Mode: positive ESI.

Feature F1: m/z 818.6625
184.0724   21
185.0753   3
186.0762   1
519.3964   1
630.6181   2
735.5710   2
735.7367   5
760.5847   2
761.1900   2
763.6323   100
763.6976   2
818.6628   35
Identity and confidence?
The ion is C46H93NO8P+. tR 514 s.

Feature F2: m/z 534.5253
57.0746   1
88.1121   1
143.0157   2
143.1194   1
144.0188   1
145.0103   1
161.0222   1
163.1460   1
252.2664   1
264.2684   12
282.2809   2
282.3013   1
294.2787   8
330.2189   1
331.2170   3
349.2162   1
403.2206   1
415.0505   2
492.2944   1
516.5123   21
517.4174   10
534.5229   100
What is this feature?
Best ion formula, uncertain: C35H68NO2+. This scan alone may not settle the call. tR 515 s.
Fragment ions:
m/z 534.5229 precursor
m/z 516.5123 C35H66NO+
m/z 294.2787 C19H36NO+
m/z 282.2809 C18H36NO+
m/z 264.2684 C18H34N+
m/z 88.1121 C5H14N+

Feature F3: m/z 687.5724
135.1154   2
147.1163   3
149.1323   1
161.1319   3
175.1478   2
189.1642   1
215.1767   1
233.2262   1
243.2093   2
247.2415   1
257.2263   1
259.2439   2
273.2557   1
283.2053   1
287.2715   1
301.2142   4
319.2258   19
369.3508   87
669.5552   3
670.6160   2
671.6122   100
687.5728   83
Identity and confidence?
Best ion formula, uncertain: C47H75O3+. Class: Steroids and steroid derivatives. This scan alone may not settle the call. tR 516 s.
Fragment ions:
m/z 687.5728 precursor
m/z 369.3508 C27H45+
m/z 319.2258 C20H31O3+
m/z 301.2142 C20H29O2+

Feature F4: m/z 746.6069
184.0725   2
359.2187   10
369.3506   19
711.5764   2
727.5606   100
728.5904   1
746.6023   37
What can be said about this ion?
Best ion formula, uncertain: C49H80NO4+. This scan alone may not settle the call. Much of the strong signal is not assigned to this ion. tR 517 s.

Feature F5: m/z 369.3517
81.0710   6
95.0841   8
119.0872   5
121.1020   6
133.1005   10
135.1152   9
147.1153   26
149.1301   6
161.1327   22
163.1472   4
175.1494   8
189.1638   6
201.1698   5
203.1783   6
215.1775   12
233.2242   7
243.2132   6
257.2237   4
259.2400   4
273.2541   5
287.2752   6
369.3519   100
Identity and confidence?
The ion is C27H45+. This scan alone may not settle the call. tR 517 s.

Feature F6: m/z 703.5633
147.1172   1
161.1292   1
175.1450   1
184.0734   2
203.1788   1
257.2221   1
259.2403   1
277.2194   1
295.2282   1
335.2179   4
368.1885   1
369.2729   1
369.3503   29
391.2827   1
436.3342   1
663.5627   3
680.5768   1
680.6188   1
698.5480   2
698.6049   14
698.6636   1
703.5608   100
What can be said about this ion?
Best ion formula, uncertain: C45H76NaO4+. tR 518 s.
Fragment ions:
m/z 703.5608 precursor
m/z 335.2179 C18H32NaO4+

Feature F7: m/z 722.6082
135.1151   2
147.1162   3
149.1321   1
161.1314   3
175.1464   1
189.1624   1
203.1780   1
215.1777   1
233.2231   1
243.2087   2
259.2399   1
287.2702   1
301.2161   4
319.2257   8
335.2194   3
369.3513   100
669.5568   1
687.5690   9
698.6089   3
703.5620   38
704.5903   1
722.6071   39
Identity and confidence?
Likely formula C47H76O4 ([M+NH4]+, ion C47H80NO4+). Class: Steroids and steroid derivatives. tR 518 s.
Fragment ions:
m/z 722.6071 precursor
m/z 687.5690 C47H75O3+
m/z 369.3513 C27H45+
m/z 319.2257 C20H31O3+

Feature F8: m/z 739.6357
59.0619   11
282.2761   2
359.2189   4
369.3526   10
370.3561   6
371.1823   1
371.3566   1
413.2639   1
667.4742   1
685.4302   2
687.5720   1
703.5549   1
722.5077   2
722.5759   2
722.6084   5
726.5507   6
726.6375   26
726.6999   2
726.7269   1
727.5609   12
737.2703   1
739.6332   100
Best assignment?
Best ion formula, uncertain: C47H83N2O4+. Another ion of the same compound would help confirm this. tR 518 s.

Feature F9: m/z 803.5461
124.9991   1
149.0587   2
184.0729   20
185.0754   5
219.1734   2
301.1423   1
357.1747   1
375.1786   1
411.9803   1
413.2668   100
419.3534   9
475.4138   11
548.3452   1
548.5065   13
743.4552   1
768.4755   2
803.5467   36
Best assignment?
Best ion formula, uncertain: C48H76NaO8+. tR 520 s.
Fragment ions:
m/z 803.5467 precursor
m/z 419.3534 C27H47O3+
m/z 184.0729 C9H12O4+•

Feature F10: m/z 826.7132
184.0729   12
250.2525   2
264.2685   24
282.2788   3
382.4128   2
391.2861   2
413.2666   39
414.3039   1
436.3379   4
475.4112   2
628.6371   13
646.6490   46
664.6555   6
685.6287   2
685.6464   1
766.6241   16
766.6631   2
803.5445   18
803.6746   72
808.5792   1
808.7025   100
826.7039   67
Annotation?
Mass differences fit H2O to 808.7025, C6H12O6 to 646.6490. tR 520 s.

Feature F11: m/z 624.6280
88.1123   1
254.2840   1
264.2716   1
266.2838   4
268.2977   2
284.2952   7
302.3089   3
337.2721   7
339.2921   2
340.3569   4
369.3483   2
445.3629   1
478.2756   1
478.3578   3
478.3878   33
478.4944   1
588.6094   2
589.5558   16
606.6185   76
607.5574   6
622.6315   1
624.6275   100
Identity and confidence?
A weak lead: Cer 40:0;O2, C40H81NO3, [M+H]+. This scan alone may not settle the call. tR 524 s.
Fragment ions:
m/z 624.6275 precursor
m/z 606.6185 C40H80NO2+
m/z 340.3569 C22H46NO+
m/z 284.2952 C18H38NO+
m/z 266.2838 C18H36N+

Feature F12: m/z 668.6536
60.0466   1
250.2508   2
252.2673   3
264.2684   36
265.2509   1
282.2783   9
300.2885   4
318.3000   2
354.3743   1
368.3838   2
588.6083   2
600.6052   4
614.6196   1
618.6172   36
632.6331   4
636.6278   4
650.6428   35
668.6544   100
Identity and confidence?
Best ion formula, uncertain: C42H86NO4+. Class: Sphingolipids. tR 525 s.
Fragment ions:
m/z 668.6544 precursor
m/z 650.6428 C42H84NO3+
m/z 636.6278 C41H82NO3+
m/z 632.6331 C42H82NO2+
m/z 618.6172 C41H80NO2+
m/z 600.6052 C41H78NO+
m/z 588.6083 C40H78NO+
m/z 318.3000 C18H40NO3+
m/z 300.2885 C18H38NO2+
m/z 282.2783 C18H36NO+
m/z 264.2684 C18H34N+
m/z 252.2673 C17H34N+

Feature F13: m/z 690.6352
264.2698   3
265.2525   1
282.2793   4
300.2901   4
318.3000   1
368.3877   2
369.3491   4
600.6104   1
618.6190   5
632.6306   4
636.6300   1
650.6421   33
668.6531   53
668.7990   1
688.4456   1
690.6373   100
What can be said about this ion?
Reads as inorganic or metal-containing ion. tR 525 s.

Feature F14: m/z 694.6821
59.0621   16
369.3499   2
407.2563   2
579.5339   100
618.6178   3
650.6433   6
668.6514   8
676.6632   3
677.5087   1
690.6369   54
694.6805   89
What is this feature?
Reads as inorganic or metal-containing ion. tR 526 s.

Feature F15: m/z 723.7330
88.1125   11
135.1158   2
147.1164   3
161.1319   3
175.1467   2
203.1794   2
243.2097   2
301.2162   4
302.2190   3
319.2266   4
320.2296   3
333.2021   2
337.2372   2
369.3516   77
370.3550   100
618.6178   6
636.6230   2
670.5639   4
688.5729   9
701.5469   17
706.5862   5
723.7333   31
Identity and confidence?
Candidate ion formulas, none certain: C46H95N2O3+ (score 0.34, explains 61%). By mass alone: 88.1125 C5H14N+. tR 526 s.

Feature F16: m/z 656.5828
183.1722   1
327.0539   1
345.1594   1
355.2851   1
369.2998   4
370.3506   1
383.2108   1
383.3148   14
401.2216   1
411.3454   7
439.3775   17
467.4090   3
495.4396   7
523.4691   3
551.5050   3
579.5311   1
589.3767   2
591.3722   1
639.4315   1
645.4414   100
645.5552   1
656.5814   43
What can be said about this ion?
The ion is C39H78NO6+. Much of the strong signal is not assigned to this ion. tR 529 s.

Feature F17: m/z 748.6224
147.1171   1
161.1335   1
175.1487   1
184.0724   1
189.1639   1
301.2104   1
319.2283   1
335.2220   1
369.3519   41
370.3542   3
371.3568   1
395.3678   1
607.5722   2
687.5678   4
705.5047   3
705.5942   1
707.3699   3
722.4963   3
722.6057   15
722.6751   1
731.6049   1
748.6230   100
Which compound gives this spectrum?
Best ion formula, uncertain: C49H82NO4+. tR 532 s.
Fragment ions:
m/z 748.6230 precursor
m/z 722.6057 C47H80NO4+
m/z 687.5678 C47H75O3+
m/z 369.3519 C27H45+

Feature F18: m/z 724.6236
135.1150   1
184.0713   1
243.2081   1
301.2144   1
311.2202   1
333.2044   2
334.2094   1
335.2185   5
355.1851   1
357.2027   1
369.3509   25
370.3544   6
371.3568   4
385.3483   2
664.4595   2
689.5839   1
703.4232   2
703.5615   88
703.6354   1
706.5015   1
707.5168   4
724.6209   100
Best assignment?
Best ion formula, uncertain: C47H82NO4+. This scan alone may not settle the call. tR 533 s.

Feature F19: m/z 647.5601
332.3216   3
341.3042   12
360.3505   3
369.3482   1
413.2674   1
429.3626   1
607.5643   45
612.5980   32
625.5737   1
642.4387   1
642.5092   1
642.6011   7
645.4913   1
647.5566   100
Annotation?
Best ion formula, uncertain: C39H76NaO5+. tR 536 s.
Fragment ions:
m/z 647.5566 precursor
m/z 341.3042 C21H41O3+

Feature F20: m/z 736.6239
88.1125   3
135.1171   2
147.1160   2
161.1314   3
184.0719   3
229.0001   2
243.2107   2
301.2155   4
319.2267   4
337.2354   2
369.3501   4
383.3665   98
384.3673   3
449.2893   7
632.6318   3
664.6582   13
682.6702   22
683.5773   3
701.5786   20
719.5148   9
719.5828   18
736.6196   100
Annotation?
Candidate ion formulas, none certain: C48H82NO4+ (score 0.19, explains 71%). tR 540 s.

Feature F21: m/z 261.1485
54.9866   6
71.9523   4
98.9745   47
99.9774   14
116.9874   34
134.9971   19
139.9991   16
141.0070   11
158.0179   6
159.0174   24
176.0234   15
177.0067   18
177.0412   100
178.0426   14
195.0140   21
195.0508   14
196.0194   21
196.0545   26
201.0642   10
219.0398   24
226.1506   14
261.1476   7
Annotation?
Best ion formula, uncertain: C16H21O3+. Another ion of the same compound would help confirm this. Much of the strong signal is not assigned to this ion. tR 540 s.

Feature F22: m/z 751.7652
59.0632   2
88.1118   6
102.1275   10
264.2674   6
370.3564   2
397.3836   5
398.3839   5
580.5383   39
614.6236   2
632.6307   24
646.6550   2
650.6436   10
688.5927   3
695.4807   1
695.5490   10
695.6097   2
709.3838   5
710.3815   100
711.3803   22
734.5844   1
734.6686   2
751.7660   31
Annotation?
By mass alone: 102.1275 C6H16N+, 88.1118 C5H14N+. tR 542 s.

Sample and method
Species: Mus musculus
Preparation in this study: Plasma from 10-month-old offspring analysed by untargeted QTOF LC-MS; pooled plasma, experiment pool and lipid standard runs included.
Sample metadata: treatment: maternal control diet, no BPA; material: plasma; time: 10 months
Title: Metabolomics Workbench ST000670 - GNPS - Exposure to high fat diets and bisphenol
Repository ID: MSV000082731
